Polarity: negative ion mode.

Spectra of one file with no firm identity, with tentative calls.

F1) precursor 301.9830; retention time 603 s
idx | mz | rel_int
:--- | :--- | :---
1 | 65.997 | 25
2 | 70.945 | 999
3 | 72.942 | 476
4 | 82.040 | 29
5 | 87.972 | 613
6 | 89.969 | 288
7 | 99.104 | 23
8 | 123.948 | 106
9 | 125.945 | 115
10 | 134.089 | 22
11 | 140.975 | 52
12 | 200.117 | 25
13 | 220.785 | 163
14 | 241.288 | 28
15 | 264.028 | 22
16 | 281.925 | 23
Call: Likely inorganic or metal-containing ion.

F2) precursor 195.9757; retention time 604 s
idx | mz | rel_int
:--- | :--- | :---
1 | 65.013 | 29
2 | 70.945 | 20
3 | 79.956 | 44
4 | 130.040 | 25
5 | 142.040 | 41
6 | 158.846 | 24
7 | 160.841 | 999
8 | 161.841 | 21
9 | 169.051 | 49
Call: Likely inorganic or metal-containing ion.

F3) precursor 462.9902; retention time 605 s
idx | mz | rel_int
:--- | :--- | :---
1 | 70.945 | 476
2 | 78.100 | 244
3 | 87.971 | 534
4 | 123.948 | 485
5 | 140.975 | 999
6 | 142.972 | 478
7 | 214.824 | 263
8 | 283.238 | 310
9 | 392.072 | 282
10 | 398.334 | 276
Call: Likely inorganic or metal-containing ion.

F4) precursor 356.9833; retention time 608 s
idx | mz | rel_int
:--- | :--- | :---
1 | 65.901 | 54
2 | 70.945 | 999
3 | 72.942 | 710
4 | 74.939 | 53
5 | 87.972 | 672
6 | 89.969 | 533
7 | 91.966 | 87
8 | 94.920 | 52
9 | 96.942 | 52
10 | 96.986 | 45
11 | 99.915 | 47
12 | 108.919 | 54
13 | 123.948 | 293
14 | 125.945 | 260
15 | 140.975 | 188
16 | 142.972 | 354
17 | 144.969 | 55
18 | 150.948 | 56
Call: Likely inorganic or metal-containing ion.

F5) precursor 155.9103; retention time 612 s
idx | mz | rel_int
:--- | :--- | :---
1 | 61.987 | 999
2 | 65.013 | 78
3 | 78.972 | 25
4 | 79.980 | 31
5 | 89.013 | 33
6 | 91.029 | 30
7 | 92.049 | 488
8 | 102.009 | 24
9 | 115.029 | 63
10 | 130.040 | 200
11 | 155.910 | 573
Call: Likely inorganic or metal-containing ion.

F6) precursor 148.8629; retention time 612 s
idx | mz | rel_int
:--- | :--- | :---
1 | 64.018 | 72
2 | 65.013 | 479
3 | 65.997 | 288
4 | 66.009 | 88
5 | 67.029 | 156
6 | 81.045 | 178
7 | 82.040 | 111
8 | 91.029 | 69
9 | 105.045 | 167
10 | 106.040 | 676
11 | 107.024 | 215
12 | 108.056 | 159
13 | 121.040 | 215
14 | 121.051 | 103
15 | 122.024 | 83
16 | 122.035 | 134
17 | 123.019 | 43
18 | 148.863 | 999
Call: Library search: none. No formula scored well.

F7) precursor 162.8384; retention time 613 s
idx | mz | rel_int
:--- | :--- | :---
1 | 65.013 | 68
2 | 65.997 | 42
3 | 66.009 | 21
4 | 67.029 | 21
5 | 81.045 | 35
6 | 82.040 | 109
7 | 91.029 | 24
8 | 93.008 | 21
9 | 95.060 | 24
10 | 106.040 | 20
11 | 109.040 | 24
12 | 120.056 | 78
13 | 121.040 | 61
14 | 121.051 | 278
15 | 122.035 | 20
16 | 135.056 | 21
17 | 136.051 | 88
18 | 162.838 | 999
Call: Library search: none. No formula scored well.

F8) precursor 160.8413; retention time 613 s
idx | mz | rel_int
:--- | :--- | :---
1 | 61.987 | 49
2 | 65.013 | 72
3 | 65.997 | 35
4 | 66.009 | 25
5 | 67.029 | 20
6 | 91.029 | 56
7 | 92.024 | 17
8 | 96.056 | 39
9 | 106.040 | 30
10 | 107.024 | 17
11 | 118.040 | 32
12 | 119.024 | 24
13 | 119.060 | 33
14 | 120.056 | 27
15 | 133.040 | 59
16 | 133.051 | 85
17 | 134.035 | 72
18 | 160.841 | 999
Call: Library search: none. No formula scored well.
